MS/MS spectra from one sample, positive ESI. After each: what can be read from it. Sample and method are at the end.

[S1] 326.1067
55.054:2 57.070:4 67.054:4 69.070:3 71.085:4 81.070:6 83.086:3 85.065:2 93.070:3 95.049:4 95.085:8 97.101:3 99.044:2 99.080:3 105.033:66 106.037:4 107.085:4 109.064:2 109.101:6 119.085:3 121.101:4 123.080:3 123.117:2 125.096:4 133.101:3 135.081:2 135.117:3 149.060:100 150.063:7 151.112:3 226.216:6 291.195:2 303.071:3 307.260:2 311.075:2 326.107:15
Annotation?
Small ions: 109.101 C8H13+, 95.085 C7H11+, 81.070 C6H9+. Ranked ion formulas (unconfirmed): C17H22Cl2NO+ (87% of fragment height). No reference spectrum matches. Elutes at 6.0 min.

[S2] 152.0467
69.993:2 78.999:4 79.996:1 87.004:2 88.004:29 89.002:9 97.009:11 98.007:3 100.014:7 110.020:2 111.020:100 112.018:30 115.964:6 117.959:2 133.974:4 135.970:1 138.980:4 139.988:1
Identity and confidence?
Ion formula probably C6H11KNO+. Another ion of the same compound would help confirm this. Elutes at 6.6 min.
Assigned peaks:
m/z 111.020 C4H8KO+ (C2H3N lost)

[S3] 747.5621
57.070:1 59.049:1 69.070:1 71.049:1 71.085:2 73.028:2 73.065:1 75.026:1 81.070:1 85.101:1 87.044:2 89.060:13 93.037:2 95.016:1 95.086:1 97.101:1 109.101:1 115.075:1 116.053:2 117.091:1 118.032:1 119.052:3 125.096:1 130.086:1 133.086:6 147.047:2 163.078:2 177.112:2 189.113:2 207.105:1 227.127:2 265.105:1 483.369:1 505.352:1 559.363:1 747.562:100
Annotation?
Small ions: 133.086 C6H13O3+, 130.086 C6H12NO2+, 125.096 C8H13O+, 117.091 C6H13O2+, 115.075 C6H11O2+, 109.101 C8H13+, 97.101 C7H13+, 95.086 C7H11+, 89.060 C4H9O2+, 87.044 C4H7O2+, 85.101 C6H13+, 81.070 C6H9+, 73.065 C4H9O+, 73.028 C3H5O2+, 71.085 C5H11+, 71.049 C4H7O+, 69.070 C5H9+, 59.049 C3H7O+, 57.070 C4H9+. Possible markers: 133.086 (polyethylene glycol unit), 89.060 (polyethylene glycol unit). Formula: undetermined. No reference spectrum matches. Elutes at 9.0 min.

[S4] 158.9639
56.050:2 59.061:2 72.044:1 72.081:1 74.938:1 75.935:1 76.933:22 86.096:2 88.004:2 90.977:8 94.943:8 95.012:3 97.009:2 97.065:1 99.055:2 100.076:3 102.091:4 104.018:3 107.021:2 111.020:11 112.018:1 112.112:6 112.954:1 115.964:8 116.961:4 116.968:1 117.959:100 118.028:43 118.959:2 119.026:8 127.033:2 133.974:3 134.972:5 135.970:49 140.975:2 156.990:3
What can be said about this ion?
Reads as inorganic or metal-containing ion. Elutes at 12.1 min.

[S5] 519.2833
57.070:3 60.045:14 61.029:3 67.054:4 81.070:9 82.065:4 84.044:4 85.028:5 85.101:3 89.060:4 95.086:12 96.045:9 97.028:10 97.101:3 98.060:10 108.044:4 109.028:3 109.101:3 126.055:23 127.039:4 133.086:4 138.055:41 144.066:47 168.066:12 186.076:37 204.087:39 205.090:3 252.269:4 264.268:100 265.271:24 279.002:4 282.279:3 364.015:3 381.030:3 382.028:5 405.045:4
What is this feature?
Small ions: 168.066 C8H10NO3+, 144.066 C6H10NO3+, 138.055 C7H8NO2+, 126.055 C6H8NO2+, 98.060 C5H8NO+, 97.028 C5H5O2+, 96.045 C5H6NO+, 95.086 C7H11+, 85.028 C4H5O2+, 81.070 C6H9+, 60.045 C2H6NO+. Formula: undetermined. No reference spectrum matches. Elutes at 12.1 min.

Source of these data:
Source given for the study: built environment
Instrument: Q Exactive
Study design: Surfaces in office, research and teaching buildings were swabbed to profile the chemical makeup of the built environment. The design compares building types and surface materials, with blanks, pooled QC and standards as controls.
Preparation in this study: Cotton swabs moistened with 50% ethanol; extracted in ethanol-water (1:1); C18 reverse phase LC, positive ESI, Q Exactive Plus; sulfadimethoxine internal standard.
Run details: surface location: MensRestroom_DoorHandle; extract: 50% ethanol; setting: teaching building; material: metal surface swab; method: C18 positive ESI Q Exactive Plus
Data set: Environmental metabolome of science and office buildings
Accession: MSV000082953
